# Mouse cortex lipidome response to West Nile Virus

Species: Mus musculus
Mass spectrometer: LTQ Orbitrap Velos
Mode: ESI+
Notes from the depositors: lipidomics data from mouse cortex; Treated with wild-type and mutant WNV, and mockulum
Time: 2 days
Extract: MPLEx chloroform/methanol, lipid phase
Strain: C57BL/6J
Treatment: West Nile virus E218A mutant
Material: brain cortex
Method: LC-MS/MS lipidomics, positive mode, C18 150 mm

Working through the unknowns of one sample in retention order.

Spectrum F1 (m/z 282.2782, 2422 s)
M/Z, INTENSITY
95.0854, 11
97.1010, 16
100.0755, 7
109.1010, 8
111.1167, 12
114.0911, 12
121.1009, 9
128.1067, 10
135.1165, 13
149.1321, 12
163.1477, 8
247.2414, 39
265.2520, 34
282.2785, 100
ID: Tentatively the lipid FA 18:1 amide (C18H35NO, [M+H]+). (p = 0.53).
Annotated peaks: 95.0854 = C7H11+; 97.1010 = C7H13+; 100.0755 = C5H10NO+; 109.1010 = C8H13+; 111.1167 = C8H15+; 114.0911 = C6H12NO+; 121.1009 = C9H13+; 128.1067 = C7H14NO+; 135.1165 = C10H15+; 149.1321 = C11H17+; 247.2414 = C18H31+; 265.2520 = C18H33O+; 282.2785 = precursor

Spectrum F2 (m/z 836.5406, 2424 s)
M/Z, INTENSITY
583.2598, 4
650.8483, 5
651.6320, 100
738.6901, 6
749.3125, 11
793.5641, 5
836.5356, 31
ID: Tentative composition C46H79NO10P+. This scan alone may not settle the call. Much of the strong signal is not assigned to this ion.

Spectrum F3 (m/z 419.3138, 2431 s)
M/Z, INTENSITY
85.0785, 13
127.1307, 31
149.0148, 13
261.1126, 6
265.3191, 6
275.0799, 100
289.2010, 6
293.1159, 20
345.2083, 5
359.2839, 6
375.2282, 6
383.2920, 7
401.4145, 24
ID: Ion formula C26H43O4+; adduct and structure open. This scan alone may not settle the call. Much of the strong signal is not assigned to this ion.

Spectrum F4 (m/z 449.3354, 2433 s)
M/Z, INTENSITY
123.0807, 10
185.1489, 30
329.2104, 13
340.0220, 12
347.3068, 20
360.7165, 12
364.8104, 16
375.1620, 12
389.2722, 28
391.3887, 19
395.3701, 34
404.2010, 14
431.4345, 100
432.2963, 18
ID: Tentative composition C26H45N2O4+. This scan alone may not settle the call.

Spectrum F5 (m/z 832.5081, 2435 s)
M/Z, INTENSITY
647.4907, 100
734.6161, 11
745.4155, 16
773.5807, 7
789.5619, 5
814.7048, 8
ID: Likely formula C46H74NO10P ([M+H]+, ion C46H75NO10P+). This scan alone may not settle the call. (p = 0.87)

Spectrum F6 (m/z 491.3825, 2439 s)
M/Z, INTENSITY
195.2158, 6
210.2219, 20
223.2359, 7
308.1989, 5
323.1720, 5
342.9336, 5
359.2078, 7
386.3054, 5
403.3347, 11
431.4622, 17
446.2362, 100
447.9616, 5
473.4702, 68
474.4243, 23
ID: Tentative composition C29H51N2O4+. This scan alone may not settle the call. Much of the strong signal is not assigned to this ion.

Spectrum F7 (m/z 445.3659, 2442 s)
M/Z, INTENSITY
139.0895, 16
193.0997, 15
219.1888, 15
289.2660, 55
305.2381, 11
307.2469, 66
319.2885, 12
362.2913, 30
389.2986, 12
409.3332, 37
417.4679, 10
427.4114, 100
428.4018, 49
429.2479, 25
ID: Tentative composition C29H49O3+. This scan alone may not settle the call. Much of the strong signal is not assigned to this ion.

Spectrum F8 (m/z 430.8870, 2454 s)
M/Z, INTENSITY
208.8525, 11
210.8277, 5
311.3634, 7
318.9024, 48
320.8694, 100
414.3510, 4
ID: Reads as inorganic or metal-containing ion. This scan alone may not settle the call. (p = 0.72)

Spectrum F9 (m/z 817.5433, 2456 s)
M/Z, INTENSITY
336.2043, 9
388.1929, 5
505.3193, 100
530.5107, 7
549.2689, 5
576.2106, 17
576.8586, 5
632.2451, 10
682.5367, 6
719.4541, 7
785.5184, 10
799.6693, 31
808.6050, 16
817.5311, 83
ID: Likely formula C48H69N3O7 ([M+NH4]+, ion C48H73N4O7+). This ion alone may not settle the call. (p = 0.72).
Annotated peaks: 505.3193 = C32H43NO4+•; 549.2689 = C30H37N4O6+; 719.4541 = C45H59N4O4+; 785.5184 = C47H69N4O6+

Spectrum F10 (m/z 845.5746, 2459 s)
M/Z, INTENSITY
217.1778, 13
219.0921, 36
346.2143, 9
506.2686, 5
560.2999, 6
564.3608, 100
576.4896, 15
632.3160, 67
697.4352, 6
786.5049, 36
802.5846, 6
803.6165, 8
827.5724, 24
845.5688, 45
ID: Tentative composition C48H82N2O8P+. This scan alone may not settle the call.

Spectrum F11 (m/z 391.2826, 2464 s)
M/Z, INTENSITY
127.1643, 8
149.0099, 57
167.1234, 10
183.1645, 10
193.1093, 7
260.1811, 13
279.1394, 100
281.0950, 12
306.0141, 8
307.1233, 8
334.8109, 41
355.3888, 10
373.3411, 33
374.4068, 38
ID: Tentative composition C24H39O4+. This scan alone may not settle the call.

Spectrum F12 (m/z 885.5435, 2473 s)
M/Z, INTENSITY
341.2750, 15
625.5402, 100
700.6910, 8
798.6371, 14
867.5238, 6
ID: Likely formula C47H81O13P ([M+H]+, ion C47H82O13P+). This scan alone may not settle the call. (p = 0.92).
Annotated peaks: 625.5402 = C38H73O6+

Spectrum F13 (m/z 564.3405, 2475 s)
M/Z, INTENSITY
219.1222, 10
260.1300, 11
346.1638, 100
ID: Ranked ion formulas (unconfirmed): C33H46N3O5+ (79% of fragment height). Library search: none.

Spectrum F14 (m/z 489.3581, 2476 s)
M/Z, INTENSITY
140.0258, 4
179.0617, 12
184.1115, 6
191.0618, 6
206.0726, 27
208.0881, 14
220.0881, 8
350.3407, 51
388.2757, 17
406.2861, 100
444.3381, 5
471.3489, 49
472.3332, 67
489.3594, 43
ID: Precursor loses NH3 to 472.3332, H2O to 471.3489. Ranked ion formulas (unconfirmed): C30H50ClN2O+ (100% of fragment height). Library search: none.

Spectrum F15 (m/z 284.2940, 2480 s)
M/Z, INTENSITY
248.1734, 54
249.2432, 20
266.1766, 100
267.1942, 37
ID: Tentative composition C18H38NO+. Much of the strong signal is not assigned to this ion.
